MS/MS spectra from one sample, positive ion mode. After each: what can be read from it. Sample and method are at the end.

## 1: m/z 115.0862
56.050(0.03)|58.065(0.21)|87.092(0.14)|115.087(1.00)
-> Tentatively 1,3-Dimethyl-2-imidazolidinone, CN1CCN(C)C1=O (C5H10N2O, [M+H]+). Observed at 577 s.
Ranked candidates for C5H10N2O [M+H]+: 1,3-Dimethyl-2-imidazolidinone, CN1CCN(C)C1=O (68%) | 1-methylpiperazin-2-one, CN1CCNCC1=O (7%) | not listed (25%)
Assigned peaks: 56.050 = C3H6N+ (C2H5NO lost) | 58.065 = C3H8N+ (C2H3NO lost) | 87.092 = C4H11N2+ (CO lost) | 115.087 = precursor

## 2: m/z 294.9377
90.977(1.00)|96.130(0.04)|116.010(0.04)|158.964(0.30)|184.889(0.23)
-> Reads as inorganic or metal-containing ion. Observed at 575 s.

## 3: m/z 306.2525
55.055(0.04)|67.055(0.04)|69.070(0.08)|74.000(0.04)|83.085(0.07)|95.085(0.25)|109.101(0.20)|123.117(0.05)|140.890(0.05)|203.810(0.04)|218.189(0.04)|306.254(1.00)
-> Ion C18H32N3O+, likely [M+H]+ of C18H31N3O; structure open. Observed at 574 s.
Ranked candidates for C18H31N3O [M+H]+: octadeca-9,12-dienoyl azide, CCCCCC=CCC=CCCCCCCCC(=O)N=[N+]=[N-] (12%) | not listed (88%)
Assigned peaks: 55.055 = C4H7+ | 67.055 = C5H7+ | 69.070 = C5H9+ | 83.085 = C6H11+ | 95.085 = C7H11+ | 109.101 = C8H13+ | 123.117 = C9H15+ | 306.254 = precursor

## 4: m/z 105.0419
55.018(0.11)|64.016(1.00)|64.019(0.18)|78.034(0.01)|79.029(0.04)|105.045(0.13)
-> Best ion formula, uncertain: C4H6N2Na+. This scan alone may not settle the call. Observed at 576 s.
Assigned peaks: 64.016 = C2H3NNa+ (C2H3N lost) | 64.019 = C4H2N+ (H4NNa lost)

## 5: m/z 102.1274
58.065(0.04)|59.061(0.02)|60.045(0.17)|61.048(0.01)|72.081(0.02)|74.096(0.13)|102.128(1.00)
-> The ion is C6H16N+. Observed at 578 s.
Assigned peaks: 58.065 = C3H8N+ (C3H8 lost) | 72.081 = C4H10N+ (C2H6 lost) | 74.096 = C4H12N+ (C2H4 lost) | 102.128 = precursor

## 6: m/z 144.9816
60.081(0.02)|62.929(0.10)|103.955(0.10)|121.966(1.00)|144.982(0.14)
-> Reads as inorganic or metal-containing ion. Observed at 579 s.

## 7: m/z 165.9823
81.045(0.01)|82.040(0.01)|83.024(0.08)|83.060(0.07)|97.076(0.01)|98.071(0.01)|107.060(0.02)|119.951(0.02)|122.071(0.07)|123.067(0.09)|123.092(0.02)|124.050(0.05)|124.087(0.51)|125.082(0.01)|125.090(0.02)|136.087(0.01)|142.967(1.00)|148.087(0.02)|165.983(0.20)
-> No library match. No confident formula. Observed at 575 s.

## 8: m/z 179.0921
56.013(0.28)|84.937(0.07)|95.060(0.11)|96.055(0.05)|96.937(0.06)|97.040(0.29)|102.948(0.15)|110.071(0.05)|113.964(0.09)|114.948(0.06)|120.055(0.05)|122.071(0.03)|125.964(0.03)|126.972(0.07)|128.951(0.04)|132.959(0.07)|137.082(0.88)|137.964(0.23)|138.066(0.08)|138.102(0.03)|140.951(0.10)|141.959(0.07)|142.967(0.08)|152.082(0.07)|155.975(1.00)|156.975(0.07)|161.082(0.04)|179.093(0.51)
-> The ion is C8H11N4O+. This scan alone may not settle the call. Observed at 576 s.
Assigned peaks: 56.013 = C2H2NO+ | 95.060 = C5H7N2+ (C3H4N2O lost) | 96.055 = C4H6N3+ (C4H5NO lost) | 97.040 = C4H5N2O+ (C4H6N2 lost) | 110.071 = C5H8N3+ (C3H3NO lost) | 120.055 = C6H6N3+ (C2H5NO lost) | 137.082 = C6H9N4+ (C2H2O lost) | 138.066 = C6H8N3O+ (C2H3N lost) | 152.082 = C7H10N3O+ (HCN lost) | 179.093 = precursor

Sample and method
Species: Ceratotherium simum
Mass spectrometer: Q Exactive
Study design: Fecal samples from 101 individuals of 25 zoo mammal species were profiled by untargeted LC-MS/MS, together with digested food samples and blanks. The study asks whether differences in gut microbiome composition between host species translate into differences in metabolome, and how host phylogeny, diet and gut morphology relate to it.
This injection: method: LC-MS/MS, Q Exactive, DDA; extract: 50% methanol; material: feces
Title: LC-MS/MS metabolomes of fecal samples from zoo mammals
